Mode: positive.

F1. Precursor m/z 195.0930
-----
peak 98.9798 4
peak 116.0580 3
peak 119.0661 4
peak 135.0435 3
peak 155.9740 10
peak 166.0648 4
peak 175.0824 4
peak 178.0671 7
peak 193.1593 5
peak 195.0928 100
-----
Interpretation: Neutral losses: NH3 to 178.0671. Retention time: 227 s.

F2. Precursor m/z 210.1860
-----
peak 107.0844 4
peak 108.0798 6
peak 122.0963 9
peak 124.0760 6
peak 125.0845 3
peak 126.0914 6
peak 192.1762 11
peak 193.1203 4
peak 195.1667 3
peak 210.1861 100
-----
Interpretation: Neutral losses: H2O to 192.1762. Tentative composition C13H24NO+. Retention time: 338 s.

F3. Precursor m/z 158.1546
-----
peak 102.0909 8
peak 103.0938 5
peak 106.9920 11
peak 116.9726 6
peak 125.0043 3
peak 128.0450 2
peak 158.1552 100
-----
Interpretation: Tentative composition C9H20NO+. This scan alone may not settle the call. Retention time: 344 s.

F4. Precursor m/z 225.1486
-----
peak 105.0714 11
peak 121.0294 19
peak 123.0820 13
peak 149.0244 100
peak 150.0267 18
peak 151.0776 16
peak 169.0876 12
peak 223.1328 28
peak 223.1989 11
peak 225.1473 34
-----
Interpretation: Neutral losses: C4H8 to 169.0876. Tentative composition C13H21O3+. Some main peaks are unassigned, so the spectrum may be mixed. Retention time: 360 s.

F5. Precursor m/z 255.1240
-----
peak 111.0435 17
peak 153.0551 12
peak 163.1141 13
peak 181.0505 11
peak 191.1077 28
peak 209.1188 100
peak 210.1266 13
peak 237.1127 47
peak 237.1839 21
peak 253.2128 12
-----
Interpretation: Neutral losses: H2O to 237.1127, CH2O2 to 209.1188, CH2O2 + H2O to 191.1077. Tentative composition C13H19O5+. Retention time: 378 s.

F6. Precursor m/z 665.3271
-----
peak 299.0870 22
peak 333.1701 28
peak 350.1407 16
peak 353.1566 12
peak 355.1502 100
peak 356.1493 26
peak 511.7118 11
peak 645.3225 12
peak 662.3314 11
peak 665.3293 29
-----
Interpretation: Neutral losses: HF to 645.3225. Candidate ion formulas, none certain: C33H49N2O12+ 0.17. Retention time: 378 s.

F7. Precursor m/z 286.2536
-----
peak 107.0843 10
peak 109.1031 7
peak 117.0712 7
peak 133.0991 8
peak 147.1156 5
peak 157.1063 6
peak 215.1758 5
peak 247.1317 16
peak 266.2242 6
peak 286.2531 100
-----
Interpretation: Tentative composition C20H32N+. Retention time: 383 s.

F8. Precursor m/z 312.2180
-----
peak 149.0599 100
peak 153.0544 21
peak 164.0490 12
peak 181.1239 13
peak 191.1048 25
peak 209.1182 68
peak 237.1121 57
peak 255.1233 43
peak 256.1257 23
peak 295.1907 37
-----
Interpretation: Neutral losses: NH3 to 295.1907. Main product ions: 209.1182 C12H17O3+, 149.0599 C9H9O2+. C17H30NO4+; most likely C17H26O4 as [M+NH4]+. No structure assigned. Retention time: 398 s.

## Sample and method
Source: Tunicata
Mass spectrometer: Bruker Maxis qTOF
Preparation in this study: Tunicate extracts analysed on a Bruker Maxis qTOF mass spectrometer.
Setting: South Africa marine collection
Material: tunicate extract
Method: Bruker Maxis qTOF
Title: South African Tunicate Collection
